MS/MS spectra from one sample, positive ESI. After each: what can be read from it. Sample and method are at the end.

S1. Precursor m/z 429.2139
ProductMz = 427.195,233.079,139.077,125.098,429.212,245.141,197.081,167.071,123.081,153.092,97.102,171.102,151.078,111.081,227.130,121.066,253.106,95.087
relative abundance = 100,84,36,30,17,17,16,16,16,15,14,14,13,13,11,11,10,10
Tentative formulas, best first: C21H33O9+ (92% of fragment height); C22H29N4O5+ (96% of fragment height). Top candidate: [M+H]+ of C21H32O9. Assuming C21H33O9+: main product ions: 253.106 C13H17O5+, 245.141 C12H21O5+, 233.079 C13H13O4+, 227.130 C12H19O4+, 197.081 C10H13O4+, 171.102 C9H15O3+, 167.071 C9H11O3+, 153.092 C9H13O2+, 139.077 C8H11O2+, 125.098 C8H13O+, 123.081 C8H11O+, 121.066 C8H9O+, 111.081 C7H11O+, 97.102 C7H13+, 95.087 C7H11+. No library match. Retention time: 264 s.

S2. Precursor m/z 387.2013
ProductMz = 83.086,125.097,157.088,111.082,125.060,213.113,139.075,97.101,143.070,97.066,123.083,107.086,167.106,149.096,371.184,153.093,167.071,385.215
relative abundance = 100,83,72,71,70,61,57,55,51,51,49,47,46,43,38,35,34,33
Tentative composition C19H31O8+. Another ion of the same compound would help confirm this. (p = 0.89). Retention time: 267 s.
Peak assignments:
  213.113 C11H17O4+
  167.106 C10H15O2+
  167.071 C9H11O3+
  157.088 C8H13O3+
  153.093 C9H13O2+
  149.096 C10H13O+
  143.070 C7H11O3+
  139.075 C8H11O2+
  125.097 C8H13O+
  125.060 C7H9O2+
  123.083 C8H11O+
  111.082 C7H11O+
  107.086 C8H11+
  97.101 C7H13+
  97.066 C6H9O+
  83.086 C6H11+

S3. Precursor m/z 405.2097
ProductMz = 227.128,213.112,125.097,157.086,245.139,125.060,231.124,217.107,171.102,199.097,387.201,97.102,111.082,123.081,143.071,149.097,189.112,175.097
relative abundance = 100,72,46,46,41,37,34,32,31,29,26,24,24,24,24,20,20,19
Tentative composition C19H33O9+. Retention time: 267 s.
Peak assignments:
  387.201 C19H31O8+ (H2O lost)
  245.139 C12H21O5+
  231.124 C11H19O5+
  227.128 C12H19O4+
  217.107 C10H17O5+
  213.112 C11H17O4+
  199.097 C10H15O4+
  189.112 C9H17O4+
  175.097 C8H15O4+
  171.102 C9H15O3+
  157.086 C8H13O3+
  149.097 C10H13O+
  143.071 C7H11O3+
  125.097 C8H13O+
  125.060 C7H9O2+
  123.081 C8H11O+
  111.082 C7H11O+
  97.102 C7H13+

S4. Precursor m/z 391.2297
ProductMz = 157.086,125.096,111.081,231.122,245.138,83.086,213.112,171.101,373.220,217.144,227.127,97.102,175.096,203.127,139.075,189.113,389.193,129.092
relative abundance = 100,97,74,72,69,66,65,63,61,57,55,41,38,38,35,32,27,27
Tentative composition C19H35O8+. Retention time: 270 s.
Peak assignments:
  373.220 C19H33O7+ (H2O lost)
  245.138 C12H21O5+
  231.122 C11H19O5+
  227.127 C12H19O4+
  217.144 C11H21O4+
  213.112 C11H17O4+
  203.127 C10H19O4+
  189.113 C9H17O4+
  175.096 C8H15O4+
  171.101 C9H15O3+
  157.086 C8H13O3+
  139.075 C8H11O2+
  129.092 C7H13O2+
  125.096 C8H13O+
  111.081 C7H11O+
  97.102 C7H13+
  83.086 C6H11+

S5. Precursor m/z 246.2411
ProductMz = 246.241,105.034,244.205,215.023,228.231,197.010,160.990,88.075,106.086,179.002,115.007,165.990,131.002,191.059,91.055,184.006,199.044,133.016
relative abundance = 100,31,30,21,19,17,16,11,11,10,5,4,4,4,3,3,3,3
Ion formula C14H32NO2+; adduct and structure open. A better scan would help confirm this. Retention time: 275 s.

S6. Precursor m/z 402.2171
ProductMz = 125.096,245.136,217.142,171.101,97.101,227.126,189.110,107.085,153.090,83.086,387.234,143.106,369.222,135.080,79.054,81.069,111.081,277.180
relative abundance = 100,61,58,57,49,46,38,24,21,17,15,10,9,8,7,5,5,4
By mass alone: 97.101 C7H13+, 83.086 C6H11+. Formula: undetermined. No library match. Retention time: 284 s.

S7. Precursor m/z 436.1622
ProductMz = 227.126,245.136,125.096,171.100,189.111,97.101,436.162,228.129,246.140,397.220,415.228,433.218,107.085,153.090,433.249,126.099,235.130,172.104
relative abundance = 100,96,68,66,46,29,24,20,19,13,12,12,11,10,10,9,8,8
By mass alone: 97.101 C7H13+. Formula: undetermined. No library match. Retention time: 292 s.

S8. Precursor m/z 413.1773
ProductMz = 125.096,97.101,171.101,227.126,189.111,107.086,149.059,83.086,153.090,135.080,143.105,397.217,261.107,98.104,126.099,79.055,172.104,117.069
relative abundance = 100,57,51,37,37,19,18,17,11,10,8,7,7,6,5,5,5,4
By mass alone: 97.101 C7H13+, 83.086 C6H11+, 79.055 C6H7+. Tentative formulas, best first: C15H29N2O11+ (85% of fragment height); C27H25O4+ (82% of fragment height); C20H29O9+ (82% of fragment height). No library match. Retention time: 292 s.

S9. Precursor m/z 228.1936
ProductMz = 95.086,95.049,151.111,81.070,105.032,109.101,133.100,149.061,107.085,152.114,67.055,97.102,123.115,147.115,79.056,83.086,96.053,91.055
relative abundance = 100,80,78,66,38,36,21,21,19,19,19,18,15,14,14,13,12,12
Tentative composition C13H26NO2+. A better scan would help confirm this. (p = 0.89). Retention time: 302 s.
Peak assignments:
  151.111 C10H15O+ (C3H11NO lost)
  133.100 C10H13+ (C3H13NO2 lost)
  109.101 C8H13+
  107.085 C8H11+
  97.102 C7H13+
  95.086 C7H11+
  95.049 C6H7O+
  91.055 C7H7+
  83.086 C6H11+
  81.070 C6H9+
  79.056 C6H7+
  67.055 C5H7+

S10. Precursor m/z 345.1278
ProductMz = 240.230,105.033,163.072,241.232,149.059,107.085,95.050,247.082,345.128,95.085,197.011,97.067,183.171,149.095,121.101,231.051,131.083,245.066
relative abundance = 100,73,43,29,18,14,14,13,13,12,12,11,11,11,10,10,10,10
By mass alone: 97.067 C6H9O+. Formula: undetermined. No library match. Retention time: 315 s.

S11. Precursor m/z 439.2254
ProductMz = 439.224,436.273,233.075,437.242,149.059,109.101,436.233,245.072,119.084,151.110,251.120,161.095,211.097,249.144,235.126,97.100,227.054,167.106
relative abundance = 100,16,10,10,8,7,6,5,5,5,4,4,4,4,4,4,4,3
By mass alone: 97.100 C7H13+. Formula: undetermined. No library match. Retention time: 316 s.

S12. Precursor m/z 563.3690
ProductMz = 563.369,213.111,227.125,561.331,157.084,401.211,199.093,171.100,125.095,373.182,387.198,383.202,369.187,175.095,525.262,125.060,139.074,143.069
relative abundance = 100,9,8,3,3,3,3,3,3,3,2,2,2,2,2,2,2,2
Formula: undetermined. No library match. Retention time: 319 s.

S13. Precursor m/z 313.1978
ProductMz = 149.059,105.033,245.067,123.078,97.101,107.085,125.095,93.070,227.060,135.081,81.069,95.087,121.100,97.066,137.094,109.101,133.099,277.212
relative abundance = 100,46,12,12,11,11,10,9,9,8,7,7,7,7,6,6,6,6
Tentative composition C17H29O5+. A better scan would help confirm this. (p = 0.70). Retention time: 321 s.
Peak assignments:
  149.059 C9H9O2+
  135.081 C9H11O+
  125.095 C8H13O+
  121.100 C9H13+
  109.101 C8H13+
  107.085 C8H11+
  105.033 C7H5O+
  97.101 C7H13+
  97.066 C6H9O+
  95.087 C7H11+
  93.070 C7H9+
  81.069 C6H9+

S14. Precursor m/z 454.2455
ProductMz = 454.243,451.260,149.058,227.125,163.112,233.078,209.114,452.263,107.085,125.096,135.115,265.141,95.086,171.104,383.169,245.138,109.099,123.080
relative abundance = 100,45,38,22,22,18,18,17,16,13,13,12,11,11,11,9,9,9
Formula: undetermined. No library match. Retention time: 323 s.

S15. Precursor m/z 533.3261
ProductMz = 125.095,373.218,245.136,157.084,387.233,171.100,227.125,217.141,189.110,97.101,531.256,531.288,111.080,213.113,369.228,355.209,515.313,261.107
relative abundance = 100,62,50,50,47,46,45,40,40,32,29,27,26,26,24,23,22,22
Losses from the precursor: H2O to 515.313. By mass alone: 97.101 C7H13+. Formula: undetermined. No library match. Retention time: 329 s.

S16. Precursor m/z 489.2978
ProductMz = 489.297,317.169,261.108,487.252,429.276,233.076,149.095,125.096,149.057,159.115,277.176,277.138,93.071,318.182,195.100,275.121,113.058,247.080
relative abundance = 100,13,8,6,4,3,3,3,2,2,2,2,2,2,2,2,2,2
Losses from the precursor: C2H4O2 to 429.276. By mass alone: 93.071 C7H9+. Formula: undetermined. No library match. Retention time: 329 s.

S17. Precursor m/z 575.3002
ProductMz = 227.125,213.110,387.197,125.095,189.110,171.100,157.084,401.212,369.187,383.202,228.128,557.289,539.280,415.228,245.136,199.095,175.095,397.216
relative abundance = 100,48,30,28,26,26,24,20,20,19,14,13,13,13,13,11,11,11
Tentative composition C28H47O12+. A better scan would help confirm this. Much of the strong signal is not assigned to this ion. Retention time: 330 s.

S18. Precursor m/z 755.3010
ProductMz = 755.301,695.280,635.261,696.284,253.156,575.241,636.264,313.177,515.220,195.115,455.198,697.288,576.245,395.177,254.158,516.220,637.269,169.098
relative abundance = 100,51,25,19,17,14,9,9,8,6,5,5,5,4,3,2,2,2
Losses from the precursor: C2H4O2 to 695.280, C6H12O6 to 575.241. Formula: undetermined. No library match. Retention time: 333 s.

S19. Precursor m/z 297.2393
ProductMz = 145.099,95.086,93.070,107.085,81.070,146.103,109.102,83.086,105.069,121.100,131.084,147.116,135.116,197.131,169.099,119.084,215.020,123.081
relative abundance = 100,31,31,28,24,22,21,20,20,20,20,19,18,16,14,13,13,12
Tentative composition C18H33O3+. A better scan would help confirm this. (p = 0.61). Retention time: 334 s.
Peak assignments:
  147.116 C11H15+
  135.116 C10H15+
  131.084 C10H11+
  123.081 C8H11O+
  121.100 C9H13+
  109.102 C8H13+
  107.085 C8H11+
  105.069 C8H9+
  95.086 C7H11+
  93.070 C7H9+
  83.086 C6H11+
  81.070 C6H9+

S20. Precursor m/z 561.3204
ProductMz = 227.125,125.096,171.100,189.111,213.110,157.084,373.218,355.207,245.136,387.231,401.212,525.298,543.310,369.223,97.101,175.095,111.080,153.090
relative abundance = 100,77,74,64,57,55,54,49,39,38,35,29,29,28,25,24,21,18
Tentative composition C28H49O11+. Retention time: 335 s.

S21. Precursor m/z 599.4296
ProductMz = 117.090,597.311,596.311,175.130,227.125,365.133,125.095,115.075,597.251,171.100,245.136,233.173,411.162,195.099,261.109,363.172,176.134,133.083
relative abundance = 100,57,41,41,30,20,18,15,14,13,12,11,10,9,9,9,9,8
Tentative composition C30H63O11+. A better scan would help confirm this. Retention time: 340 s.

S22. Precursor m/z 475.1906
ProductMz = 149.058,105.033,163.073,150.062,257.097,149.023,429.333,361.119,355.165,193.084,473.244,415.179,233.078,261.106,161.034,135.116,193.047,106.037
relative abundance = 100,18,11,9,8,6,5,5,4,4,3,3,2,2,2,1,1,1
Tentative composition C25H31O9+. Another ion of the same compound would help confirm this. (p = 0.72). Retention time: 344 s.
Peak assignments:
  257.097 C19H13O+
  149.058 C9H9O2+
  149.023 C8H5O3+
  105.033 C7H5O+

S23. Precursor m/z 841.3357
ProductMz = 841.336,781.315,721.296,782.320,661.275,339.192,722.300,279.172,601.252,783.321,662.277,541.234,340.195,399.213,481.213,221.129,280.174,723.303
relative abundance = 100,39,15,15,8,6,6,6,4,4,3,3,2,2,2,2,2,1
Losses from the precursor: C2H4O2 to 781.315, C6H12O6 to 661.275. Formula: undetermined. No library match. Retention time: 345 s.

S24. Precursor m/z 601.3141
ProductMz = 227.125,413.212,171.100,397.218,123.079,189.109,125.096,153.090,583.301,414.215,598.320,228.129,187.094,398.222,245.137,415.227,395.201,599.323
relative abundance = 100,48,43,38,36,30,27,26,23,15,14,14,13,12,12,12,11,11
Losses from the precursor: H2O to 583.301. Formula: undetermined. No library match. Retention time: 345 s.

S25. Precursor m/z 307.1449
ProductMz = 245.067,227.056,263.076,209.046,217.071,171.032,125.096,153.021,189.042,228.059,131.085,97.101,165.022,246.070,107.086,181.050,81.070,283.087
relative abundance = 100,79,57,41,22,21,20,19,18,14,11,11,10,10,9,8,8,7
Probably not a sample metabolite as such: calcium adduct ion, CaC12H29NO3S+. (p = 0.56). Retention time: 346 s.

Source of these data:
MS platform: maXis
Material: swab
Project: International Space Station Swab Testing - Maxis
Accession: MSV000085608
